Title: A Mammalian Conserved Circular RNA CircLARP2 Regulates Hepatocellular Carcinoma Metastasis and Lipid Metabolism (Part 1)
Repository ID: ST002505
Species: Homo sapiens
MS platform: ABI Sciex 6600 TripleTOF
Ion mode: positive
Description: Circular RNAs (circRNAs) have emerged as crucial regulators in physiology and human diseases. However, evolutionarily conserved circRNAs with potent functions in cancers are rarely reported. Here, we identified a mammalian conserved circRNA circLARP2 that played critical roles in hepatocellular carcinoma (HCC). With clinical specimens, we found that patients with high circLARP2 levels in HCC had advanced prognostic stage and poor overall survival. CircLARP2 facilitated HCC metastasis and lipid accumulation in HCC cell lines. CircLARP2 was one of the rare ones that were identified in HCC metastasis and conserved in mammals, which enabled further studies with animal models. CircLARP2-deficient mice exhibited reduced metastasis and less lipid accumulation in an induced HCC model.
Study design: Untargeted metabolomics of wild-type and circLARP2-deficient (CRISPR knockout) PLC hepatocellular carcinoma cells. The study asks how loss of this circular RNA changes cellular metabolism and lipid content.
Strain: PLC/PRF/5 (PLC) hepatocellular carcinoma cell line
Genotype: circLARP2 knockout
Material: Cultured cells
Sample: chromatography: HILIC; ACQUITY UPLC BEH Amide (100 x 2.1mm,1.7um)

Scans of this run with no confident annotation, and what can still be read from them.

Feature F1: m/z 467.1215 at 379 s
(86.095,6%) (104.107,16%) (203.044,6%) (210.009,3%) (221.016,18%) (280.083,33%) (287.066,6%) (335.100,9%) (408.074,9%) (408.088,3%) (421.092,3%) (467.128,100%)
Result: Fragments with one fitting formula: 104.107 C5H14NO+, 86.095 C5H12N+. Commonly read as 104.107 (choline), 86.095 (leucine or isoleucine immonium), though other structures fit. Tentative formulas, best first: C19H23N4O8S+ (100% of fragment height). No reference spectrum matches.

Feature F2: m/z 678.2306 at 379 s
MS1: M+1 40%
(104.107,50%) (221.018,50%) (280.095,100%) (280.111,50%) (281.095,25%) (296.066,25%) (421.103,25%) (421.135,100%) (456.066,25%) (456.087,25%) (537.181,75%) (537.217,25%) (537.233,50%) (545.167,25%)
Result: Neutral losses: C2H8NO4P to 537.217. Fragments with one fitting formula: 104.107 C5H14NO+. Commonly read as 104.107 (choline), though other structures fit. Tentative formulas, best first: C39H36NO10+ (100% of fragment height). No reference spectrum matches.

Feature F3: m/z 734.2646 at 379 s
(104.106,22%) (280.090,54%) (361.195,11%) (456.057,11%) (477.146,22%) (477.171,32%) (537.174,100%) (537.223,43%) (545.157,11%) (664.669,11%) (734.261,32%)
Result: Fragments with one fitting formula: 104.106 C5H14NO+. Commonly read as 104.106 (choline), though other structures fit. Tentative formulas, best first: C35H44NO16+ (94% of fragment height). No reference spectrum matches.

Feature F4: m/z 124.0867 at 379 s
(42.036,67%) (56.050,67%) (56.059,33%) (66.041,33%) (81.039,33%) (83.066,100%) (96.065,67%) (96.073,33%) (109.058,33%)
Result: Likely formula C6H9N3 ([M+H]+, ion C6H10N3+). Much of the strong signal is not assigned to this ion.

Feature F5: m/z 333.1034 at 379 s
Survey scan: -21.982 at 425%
(72.077,50%) (152.024,50%) (204.071,100%) (249.077,50%)(C13H13O5+ loss of CH5N2NaO) (315.102,50%) (315.127,100%)
Result: Tentatively Glutamyltyrosine, NC(CCC(=O)NC(Cc1ccc(O)cc1)C(=O)O)C(=O)O or a related isomer (C14H18N2O6, [M+Na]+). Class: Carboxylic acids and derivatives. This scan alone may not settle the call. (p = 0.61).
Chance of each structure for C14H18N2O6 [M+Na]+: Glutamyltyrosine, NC(CCC(=O)NC(Cc1ccc(O)cc1)C(=O)O)C(=O)O, p=11%; NC(CCC(=O)OC(=O)C(N)Cc1ccc(O)cc1)C(=O)O, p=5%; other, p=84%

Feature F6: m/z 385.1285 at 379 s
(61.009,7%)(C2H5S+) (70.061,7%) (88.020,29%) (134.023,100%)(C7H4NO2+) (136.063,94%)(C5H6N5+ protonated adenine) (148.036,7%) (175.111,22%) (175.122,7%)(C11H15N2+) (204.051,7%)(C8H6N5O2+ loss of C6H15NO3S) (226.113,7%) (250.074,7%) (252.131,7%) (256.974,7%) (266.093,15%) (272.163,7%) (325.990,22%) (326.003,7%) (368.231,7%)
Result: Likely S-adenosylhomocysteine, Nc1ncnc2c1ncn2C1OC(CSCCC(N)C(=O)O)C(O)C1O (C14H20N6O5S, [M+H]+). Class: 5'-deoxyribonucleosides. (p = 0.87).
Chance of each structure for C14H20N6O5S [M+H]+: S-adenosylhomocysteine, Nc1ncnc2c1ncn2C1OC(CSCCC(N)C(=O)O)C(O)C1O, p=87%; other, p=13%

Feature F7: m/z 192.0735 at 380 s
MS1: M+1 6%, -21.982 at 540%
(42.034,67%)(C2H4N+ loss of C5H7N2NaO2) (58.995,100%) (85.009,33%) (86.985,67%)(C4NaO+ loss of C3H11N3O) (88.038,67%)(C3H6NO2+ loss of C4H5N2Na) (97.080,33%) (100.015,100%) (100.024,67%) (104.998,33%) (105.066,33%)(C3H9N2O2+ loss of C4H2NNa) (121.085,33%) (146.036,67%) (147.053,67%)(C6H8N2NaO+ loss of CH3NO)
Result: Ion formula probably C7H11N3NaO2+. This ion alone may not settle the call. (p = 0.73)

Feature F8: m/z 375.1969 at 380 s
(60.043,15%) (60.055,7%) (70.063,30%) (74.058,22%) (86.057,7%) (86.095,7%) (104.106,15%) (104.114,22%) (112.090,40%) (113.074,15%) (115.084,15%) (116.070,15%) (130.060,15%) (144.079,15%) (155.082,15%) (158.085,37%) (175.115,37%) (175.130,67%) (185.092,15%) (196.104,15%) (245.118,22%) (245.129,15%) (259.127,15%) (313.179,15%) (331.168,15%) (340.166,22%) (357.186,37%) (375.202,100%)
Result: Neutral losses: H2O to 357.186. Fragments with one fitting formula: 116.070 C5H10NO2+, 104.106 C5H14NO+. Commonly read as 104.106 (choline), though other structures fit. No confident formula. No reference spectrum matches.

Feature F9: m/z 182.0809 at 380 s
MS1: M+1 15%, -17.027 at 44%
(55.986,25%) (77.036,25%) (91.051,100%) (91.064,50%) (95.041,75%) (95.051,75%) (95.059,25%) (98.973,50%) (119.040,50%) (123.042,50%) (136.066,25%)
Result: Composition C9H12NO3+; not identified further. Much of the strong signal is not assigned to this ion.

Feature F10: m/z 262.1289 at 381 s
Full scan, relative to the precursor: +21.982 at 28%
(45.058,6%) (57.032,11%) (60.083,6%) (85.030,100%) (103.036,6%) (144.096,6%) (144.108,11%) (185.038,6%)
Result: Composition C11H20NO6+; not identified further. This scan alone may not settle the call. Much of the strong signal is not assigned to this ion.

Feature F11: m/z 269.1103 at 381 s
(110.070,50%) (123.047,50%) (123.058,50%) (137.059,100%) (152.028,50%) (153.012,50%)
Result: Composition C10H18N2NaO5+; not identified further. This ion alone may not settle the call. Much of the strong signal is not assigned to this ion.

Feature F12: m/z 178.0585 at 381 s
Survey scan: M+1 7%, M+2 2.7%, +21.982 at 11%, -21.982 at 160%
(70.066,100%)(C4H8N+ loss of C2HN2NaO2) (91.052,33%) (119.043,33%) (133.029,67%)
Result: Tentatively histidine, NC(Cc1c[nH]cn1)C(=O)O (C6H9N3O2, [M+Na]+). This scan alone may not settle the call. (p = 0.59).
Chance of each structure for C6H9N3O2 [M+Na]+: histidine, NC(Cc1c[nH]cn1)C(=O)O, p=59%; other, p=41%

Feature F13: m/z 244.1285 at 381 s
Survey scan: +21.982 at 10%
(70.065,100%)(C4H8N+ loss of C6H10N2O4) (84.044,7%)(C4H6NO+ loss of C6H12N2O3) (86.095,7%) (130.048,17%) (147.086,10%) (167.012,7%) (203.054,44%) (227.113,3%)
Result: Likely Pro-Gln, NC(=O)CCC(NC(=O)C1CCCN1)C(=O)O or a close isomer (C10H17N3O4, [M+H]+). Class: Carboxylic acids and derivatives. This scan alone may not settle the call. (p = 0.78).
Chance of each structure for C10H17N3O4 [M+H]+: Pro-Gln, NC(=O)CCC(NC(=O)C1CCCN1)C(=O)O, p=78%; other, p=22%

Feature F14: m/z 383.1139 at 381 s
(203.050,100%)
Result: Ion formula probably C12H24NaO12+. This ion alone may not settle the call. Much of the strong signal is not assigned to this ion.

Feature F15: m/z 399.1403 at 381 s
(56.047,7%) (74.022,7%) (74.062,7%)(C3H8NO+) (75.029,14%) (97.026,21%) (102.057,28%) (136.058,71%) (145.029,14%) (163.037,7%) (203.054,14%) (219.021,35%) (250.087,100%) (250.107,82%) (264.073,7%)(C10H10N5O4+ loss of C5H13NOS) (298.086,7%)(C12H16N3O4S+ loss of C3H7N3O) (298.108,7%)
Result: Tentatively S-adenosyl-L-methionine, C[S+](CCC(N)C(=O)O)CC1OC(n2cnc3c(N)ncnc32)C(O)C1O or a related isomer (C15H23N6O5S, [M]+). (p = 0.63).
Chance of each structure for C15H23N6O5S [M+H]+: S-adenosyl-L-methionine, C[S+](CCC(N)C(=O)O)CC1OC(n2cnc3c(N)ncnc32)C(O)C1O, p=30%; other, p=70%
